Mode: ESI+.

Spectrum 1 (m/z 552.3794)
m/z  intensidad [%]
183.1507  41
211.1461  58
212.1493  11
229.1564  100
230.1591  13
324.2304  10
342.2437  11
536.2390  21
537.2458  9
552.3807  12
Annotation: The ion is C28H50N5O6+. A better scan would help confirm this. RT 241 s.

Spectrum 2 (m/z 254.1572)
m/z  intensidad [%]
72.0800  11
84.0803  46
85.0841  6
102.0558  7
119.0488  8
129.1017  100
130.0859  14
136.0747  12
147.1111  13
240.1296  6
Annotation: Low-mass fragments fit 84.0803 C5H10N+, 72.0800 C4H10N+. Possible markers: 84.0803 (lysine or pipecolate immonium). No confident formula. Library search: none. RT 37 s.

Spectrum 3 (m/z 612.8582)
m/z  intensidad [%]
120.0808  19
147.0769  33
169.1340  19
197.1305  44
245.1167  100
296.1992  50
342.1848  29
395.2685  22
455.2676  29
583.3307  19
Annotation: Low-mass fragments fit 169.1340 C9H17N2O+. No confident formula. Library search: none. RT 250 s.

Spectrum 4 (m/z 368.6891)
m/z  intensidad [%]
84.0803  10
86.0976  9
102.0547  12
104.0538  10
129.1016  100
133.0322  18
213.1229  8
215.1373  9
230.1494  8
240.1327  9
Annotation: Low-mass fragments fit 102.0547 C4H8NO2+, 84.0803 C5H10N+. No confident formula. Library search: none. RT 138 s.

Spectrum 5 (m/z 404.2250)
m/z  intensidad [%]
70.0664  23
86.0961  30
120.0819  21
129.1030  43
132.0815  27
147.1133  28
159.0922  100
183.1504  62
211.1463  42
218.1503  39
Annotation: Low-mass fragments fit 159.0922 C10H11N2+, 132.0815 C9H10N+, 129.1030 C6H13N2O+, 86.0961 C5H12N+. Possible markers: 159.0922 (tryptophan immonium), 86.0961 (leucine or isoleucine immonium). No confident formula. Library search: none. RT 189 s.

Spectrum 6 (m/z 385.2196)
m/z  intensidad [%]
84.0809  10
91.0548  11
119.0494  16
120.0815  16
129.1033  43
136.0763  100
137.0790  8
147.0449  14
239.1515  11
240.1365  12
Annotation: Low-mass fragments fit 136.0763 C8H10NO+, 91.0548 C7H7+, 84.0809 C5H10N+. Possible markers: 136.0763 (tyrosine immonium). No confident formula. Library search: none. RT 196 s.

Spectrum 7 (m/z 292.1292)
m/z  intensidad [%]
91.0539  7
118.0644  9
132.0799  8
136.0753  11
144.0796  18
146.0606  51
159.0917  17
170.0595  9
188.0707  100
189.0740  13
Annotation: [M+H]+ of C14H17N3O4; a weak lead is NC(CO)C(=O)NC(Cc1c[nH]c2ccccc12)C(=O)O or something close to it. Likely class: Carboxylic acids and derivatives. Confidence 0.68. RT 94 s.
Ranked candidates for C14H17N3O4 [M+H]+: NC(CO)C(=O)NC(Cc1c[nH]c2ccccc12)C(=O)O, p=0.68; none of these, p=0.32
Annotated peaks: 188.0707: C11H10NO2+; 170.0595: C11H8NO+; 159.0917: C10H11N2+; 146.0606: C9H8NO+; 136.0753: C8H10NO+; 132.0799: C9H10N+; 118.0644: C8H8N+; 91.0539: C7H7+

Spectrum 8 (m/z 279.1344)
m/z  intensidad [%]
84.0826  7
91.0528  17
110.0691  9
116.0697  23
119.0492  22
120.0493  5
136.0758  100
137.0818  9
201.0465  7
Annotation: [M+H]+ of C14H18N2O4; a weak lead is tyrosyl-proline, NC(Cc1ccc(O)cc1)C(=O)N1CCCC1C(=O)O or something close to it. A better scan would help confirm this. Confidence 0.51. RT 46 s.
Ranked candidates for C14H18N2O4 [M+H]+: tyrosyl-proline, NC(Cc1ccc(O)cc1)C(=O)N1CCCC1C(=O)O, p=0.51; none of these, p=0.49
Annotated peaks: 136.0758: C8H10NO+; 119.0492: C8H7O+

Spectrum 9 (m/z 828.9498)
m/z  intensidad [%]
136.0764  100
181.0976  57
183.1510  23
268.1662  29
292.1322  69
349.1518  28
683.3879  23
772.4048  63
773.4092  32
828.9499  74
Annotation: Low-mass fragments fit 136.0764 C8H10NO+. Possible markers: 136.0764 (tyrosine immonium). No confident formula. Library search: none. RT 233 s.

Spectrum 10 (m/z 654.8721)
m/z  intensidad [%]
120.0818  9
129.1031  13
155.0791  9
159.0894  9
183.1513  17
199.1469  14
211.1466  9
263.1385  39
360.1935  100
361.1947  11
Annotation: Low-mass fragments fit 129.1031 C6H13N2O+. No confident formula. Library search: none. RT 228 s.

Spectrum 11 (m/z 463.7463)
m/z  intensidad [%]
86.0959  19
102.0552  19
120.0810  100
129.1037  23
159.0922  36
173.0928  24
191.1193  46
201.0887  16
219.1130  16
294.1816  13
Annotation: Low-mass fragments fit 102.0552 C4H8NO2+, 86.0959 C5H12N+. Possible markers: 86.0959 (leucine or isoleucine immonium). No confident formula. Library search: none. RT 236 s.

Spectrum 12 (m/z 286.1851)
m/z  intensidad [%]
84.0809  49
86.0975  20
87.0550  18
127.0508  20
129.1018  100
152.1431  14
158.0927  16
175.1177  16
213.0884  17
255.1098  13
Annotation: Low-mass fragments fit 152.1431 C10H18N+, 87.0550 C3H7N2O+, 84.0809 C5H10N+. Possible markers: 84.0809 (lysine or pipecolate immonium). No confident formula. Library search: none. RT 150 s.

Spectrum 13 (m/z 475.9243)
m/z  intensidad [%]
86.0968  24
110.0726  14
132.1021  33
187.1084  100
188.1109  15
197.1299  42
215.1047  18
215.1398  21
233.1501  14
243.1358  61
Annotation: Low-mass fragments fit 132.1021 C6H14NO2+, 86.0968 C5H12N+. No confident formula. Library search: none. RT 177 s.

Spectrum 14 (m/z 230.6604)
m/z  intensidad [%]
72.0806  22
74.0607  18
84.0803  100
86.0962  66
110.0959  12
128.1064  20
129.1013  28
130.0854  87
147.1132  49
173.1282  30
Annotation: No confident formula. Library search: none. RT 34 s.

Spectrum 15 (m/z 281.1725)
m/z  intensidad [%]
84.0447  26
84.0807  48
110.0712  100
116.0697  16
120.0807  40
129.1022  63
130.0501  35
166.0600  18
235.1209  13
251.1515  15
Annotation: Low-mass fragments fit 110.0712 C5H8N3+, 84.0807 C5H10N+. Possible markers: 110.0712 (histidine immonium), 84.0807 (lysine or pipecolate immonium). No confident formula. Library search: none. RT 154 s.

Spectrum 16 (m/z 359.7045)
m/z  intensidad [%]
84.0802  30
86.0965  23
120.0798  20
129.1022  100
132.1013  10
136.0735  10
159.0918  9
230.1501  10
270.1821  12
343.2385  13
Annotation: Low-mass fragments fit 159.0918 C10H11N2+, 86.0965 C5H12N+, 84.0802 C5H10N+. Possible markers: 86.0965 (leucine or isoleucine immonium), 84.0802 (lysine or pipecolate immonium). No confident formula. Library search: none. RT 169 s.

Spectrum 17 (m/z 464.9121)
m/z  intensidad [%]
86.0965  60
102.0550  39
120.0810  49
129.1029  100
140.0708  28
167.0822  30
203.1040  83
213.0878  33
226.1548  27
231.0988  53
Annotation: Low-mass fragments fit 140.0708 C7H10NO2+, 129.1029 C6H13N2O+, 102.0550 C4H8NO2+, 86.0965 C5H12N+. Possible markers: 86.0965 (leucine or isoleucine immonium). No confident formula. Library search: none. RT 180 s.

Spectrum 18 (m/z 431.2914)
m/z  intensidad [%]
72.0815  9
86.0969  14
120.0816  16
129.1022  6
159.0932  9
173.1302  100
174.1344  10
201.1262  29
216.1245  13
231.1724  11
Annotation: Low-mass fragments fit 86.0969 C5H12N+, 72.0815 C4H10N+. No confident formula. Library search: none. RT 208 s.

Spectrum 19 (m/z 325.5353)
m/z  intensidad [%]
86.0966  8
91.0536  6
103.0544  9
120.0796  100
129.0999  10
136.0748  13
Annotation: Low-mass fragments fit 103.0544 C8H7+, 91.0536 C7H7+, 86.0966 C5H12N+. No confident formula. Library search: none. RT 143 s.

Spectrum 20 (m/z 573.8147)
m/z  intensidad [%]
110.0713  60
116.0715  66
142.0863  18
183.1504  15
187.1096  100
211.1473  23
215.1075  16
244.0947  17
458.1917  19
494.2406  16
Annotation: Low-mass fragments fit 116.0715 C5H10NO2+. No confident formula. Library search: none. RT 237 s.

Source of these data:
Organism: Mus musculus
Instrument: impact
Method: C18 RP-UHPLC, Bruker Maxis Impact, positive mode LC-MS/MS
